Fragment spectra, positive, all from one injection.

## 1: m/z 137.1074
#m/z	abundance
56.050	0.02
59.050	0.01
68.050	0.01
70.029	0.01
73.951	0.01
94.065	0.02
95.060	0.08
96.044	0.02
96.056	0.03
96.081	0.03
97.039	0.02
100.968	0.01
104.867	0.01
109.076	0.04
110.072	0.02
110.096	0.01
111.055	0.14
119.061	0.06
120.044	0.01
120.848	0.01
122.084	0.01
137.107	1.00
Composition C8H13N2+; not identified further. Eluted at 7.3 min.

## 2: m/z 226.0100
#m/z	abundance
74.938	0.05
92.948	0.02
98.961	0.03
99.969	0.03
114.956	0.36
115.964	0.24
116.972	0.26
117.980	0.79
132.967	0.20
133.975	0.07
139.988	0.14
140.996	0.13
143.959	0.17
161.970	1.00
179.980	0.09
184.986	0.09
Reads as inorganic or metal-containing ion. Eluted at 7.3 min.

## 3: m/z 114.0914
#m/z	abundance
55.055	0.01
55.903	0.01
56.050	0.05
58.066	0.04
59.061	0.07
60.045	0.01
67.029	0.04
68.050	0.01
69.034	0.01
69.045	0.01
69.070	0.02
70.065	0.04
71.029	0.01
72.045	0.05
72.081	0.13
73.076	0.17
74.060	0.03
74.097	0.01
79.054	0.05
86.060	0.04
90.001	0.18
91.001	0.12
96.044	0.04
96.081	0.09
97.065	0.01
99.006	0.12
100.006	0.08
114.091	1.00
C6H12NO+; most likely C6H11NO as [M+H]+. No structure assigned. Eluted at 7.3 min.

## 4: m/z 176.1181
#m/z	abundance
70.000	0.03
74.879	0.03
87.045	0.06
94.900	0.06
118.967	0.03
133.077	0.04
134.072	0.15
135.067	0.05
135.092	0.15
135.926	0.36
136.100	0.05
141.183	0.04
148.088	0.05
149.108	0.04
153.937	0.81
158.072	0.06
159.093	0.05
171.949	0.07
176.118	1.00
Ion formula probably C10H14N3+. Eluted at 7.3 min.

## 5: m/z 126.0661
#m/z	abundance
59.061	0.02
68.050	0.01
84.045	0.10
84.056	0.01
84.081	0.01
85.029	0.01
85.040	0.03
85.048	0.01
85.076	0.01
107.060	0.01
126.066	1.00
Tentatively 2-amino-4-hydroxy-6-methylpyrimidine, Cc1cc(O)nc(N)n1 (C5H7N3O, [M+H]+). Eluted at 7.3 min.
Assigned peaks: 126.066 C5H8N3O+ (precursor) | 85.040 C3H5N2O+ | 84.056 C3H6N3+ | 84.045 C4H6NO+ | 68.050 C4H6N+ | 59.061 C2H7N2+
Chance of each structure for C5H7N3O [M+H]+: 2-amino-4-hydroxy-6-methylpyrimidine, Cc1cc(O)nc(N)n1: 0.69 | something else: 0.31

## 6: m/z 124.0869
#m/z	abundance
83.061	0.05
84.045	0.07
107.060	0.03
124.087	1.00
Composition C6H10N3+; not identified further. Eluted at 7.4 min.
Assigned peaks: 124.087 C6H10N3+ (precursor) | 107.060 C6H7N2+ | 83.061 C4H7N2+

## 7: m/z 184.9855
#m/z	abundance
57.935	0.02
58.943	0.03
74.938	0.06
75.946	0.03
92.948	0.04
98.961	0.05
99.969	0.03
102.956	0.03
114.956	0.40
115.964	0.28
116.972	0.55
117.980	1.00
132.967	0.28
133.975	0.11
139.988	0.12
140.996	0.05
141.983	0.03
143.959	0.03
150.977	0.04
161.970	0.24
Reads as inorganic or metal-containing ion. Eluted at 7.4 min.

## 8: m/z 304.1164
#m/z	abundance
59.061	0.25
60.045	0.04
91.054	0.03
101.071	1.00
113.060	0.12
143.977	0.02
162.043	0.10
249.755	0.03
Fragments with one fitting formula: 101.071 C4H9N2O+, 59.061 C2H7N2+. Formula: undetermined. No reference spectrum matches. Eluted at 7.4 min.

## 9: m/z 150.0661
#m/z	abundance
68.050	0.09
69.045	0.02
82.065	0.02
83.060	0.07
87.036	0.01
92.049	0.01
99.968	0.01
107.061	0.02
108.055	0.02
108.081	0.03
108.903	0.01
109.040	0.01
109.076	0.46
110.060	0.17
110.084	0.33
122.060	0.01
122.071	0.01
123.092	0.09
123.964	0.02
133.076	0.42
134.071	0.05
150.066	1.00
Ion formula probably C7H8N3O+. Eluted at 7.4 min.

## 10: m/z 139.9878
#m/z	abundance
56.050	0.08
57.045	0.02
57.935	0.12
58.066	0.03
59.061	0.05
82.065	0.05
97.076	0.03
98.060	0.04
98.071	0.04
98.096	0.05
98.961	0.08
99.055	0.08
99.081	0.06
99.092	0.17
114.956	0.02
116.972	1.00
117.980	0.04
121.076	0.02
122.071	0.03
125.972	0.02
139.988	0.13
Reads as nickel adduct ion (NiC4H6N2+). Eluted at 7.4 min.

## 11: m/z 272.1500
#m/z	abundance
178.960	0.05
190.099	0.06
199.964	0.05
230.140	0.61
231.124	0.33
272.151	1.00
Ion formula probably C14H18N5O+. Another ion of the same compound would help confirm this. Eluted at 7.4 min.
Assigned peaks: 272.151 C14H18N5O+ (precursor) | 231.124 C12H15N4O+ | 230.140 C12H16N5+ | 190.099 C10H12N3O+

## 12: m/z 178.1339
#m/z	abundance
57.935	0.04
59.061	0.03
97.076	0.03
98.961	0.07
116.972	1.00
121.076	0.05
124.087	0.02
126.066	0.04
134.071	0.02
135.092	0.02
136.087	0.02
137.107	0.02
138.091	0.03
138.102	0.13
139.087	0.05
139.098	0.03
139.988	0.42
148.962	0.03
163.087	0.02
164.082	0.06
Ion formula probably C10H16N3+. A better scan would help confirm this. Some main peaks are unassigned, so the spectrum may be mixed. Eluted at 7.4 min.

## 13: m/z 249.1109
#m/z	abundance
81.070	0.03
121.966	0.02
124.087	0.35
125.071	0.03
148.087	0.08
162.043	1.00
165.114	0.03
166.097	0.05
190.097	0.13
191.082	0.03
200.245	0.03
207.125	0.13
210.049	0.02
Fragments with one fitting formula: 148.087 C8H10N3+, 124.087 C6H10N3+. Formula: undetermined. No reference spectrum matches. Eluted at 7.4 min.

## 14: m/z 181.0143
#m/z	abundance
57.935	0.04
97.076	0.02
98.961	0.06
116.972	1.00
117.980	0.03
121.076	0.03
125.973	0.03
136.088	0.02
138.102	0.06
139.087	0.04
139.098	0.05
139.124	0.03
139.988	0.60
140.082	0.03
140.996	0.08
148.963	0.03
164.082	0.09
Reads as nickel adduct ion (NiC6H9N3+). Eluted at 7.4 min.

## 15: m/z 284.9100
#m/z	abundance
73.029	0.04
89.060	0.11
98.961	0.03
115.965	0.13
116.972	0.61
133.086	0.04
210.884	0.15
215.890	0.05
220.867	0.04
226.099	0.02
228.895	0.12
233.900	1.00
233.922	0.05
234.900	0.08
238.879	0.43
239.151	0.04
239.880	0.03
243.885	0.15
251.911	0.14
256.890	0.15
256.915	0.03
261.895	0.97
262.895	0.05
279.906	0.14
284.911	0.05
Reads as inorganic or metal-containing ion. Eluted at 7.4 min.

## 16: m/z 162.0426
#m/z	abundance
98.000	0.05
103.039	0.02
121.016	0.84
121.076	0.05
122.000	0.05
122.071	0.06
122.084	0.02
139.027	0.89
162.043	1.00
Reads as calcium adduct ion (CaC2H10N4O2+). Eluted at 7.4 min.

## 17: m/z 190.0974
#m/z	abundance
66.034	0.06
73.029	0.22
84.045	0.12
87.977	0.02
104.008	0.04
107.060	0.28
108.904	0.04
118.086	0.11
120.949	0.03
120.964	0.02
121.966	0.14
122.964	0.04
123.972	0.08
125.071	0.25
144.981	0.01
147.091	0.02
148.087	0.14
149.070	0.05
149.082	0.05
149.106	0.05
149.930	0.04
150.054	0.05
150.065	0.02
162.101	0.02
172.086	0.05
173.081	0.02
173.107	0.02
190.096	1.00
Composition C10H12N3O+; not identified further. Eluted at 7.4 min.

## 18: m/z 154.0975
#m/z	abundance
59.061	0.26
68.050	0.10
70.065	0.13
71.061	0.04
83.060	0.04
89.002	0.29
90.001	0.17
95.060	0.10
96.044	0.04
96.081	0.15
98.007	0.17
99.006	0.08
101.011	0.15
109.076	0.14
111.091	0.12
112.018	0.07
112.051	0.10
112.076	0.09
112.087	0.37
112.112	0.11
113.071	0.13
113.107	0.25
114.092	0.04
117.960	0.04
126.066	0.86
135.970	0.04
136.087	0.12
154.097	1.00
C7H12N3O+; most likely C7H11N3O as [M+H]+. No structure assigned. Eluted at 7.5 min.
Assigned peaks: 154.097 C7H12N3O+ (precursor) | 136.087 C7H10N3+ | 126.066 C5H8N3O+ | 114.092 C6H12NO+ | 113.071 C5H9N2O+ | 112.087 C5H10N3+ | 112.076 C6H10NO+ | 112.051 C4H6N3O+ | 111.091 C6H11N2+ | 109.076 C6H9N2+ | 96.081 C6H10N+ | 96.044 C5H6NO+ | 95.060 C5H7N2+ | 83.060 C4H7N2+ | 71.061 C3H7N2+ | 70.065 C4H8N+ | 68.050 C4H6N+ | 59.061 C2H7N2+
Chance of each structure for C7H11N3O [M+H]+: N-Acetylhistamine, CC(=O)NCCc1c[nH]cn1: 0.34 | something else: 0.66

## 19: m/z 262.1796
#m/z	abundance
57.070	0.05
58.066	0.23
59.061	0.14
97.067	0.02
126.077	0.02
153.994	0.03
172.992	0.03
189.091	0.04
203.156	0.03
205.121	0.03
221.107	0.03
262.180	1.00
Composition C16H24NO2+; not identified further. A better scan would help confirm this. Eluted at 7.5 min.
Assigned peaks: 262.180 C16H24NO2+ (precursor) | 189.091 C12H13O2+ | 58.066 C3H8N+ | 57.070 C4H9+

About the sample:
Source given for the study: environmental samples
Acquired on: Q Exactive
Preparation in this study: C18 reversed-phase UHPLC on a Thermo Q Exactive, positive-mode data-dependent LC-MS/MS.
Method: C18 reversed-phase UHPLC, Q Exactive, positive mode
Dataset: EMP 500 Metabolomics
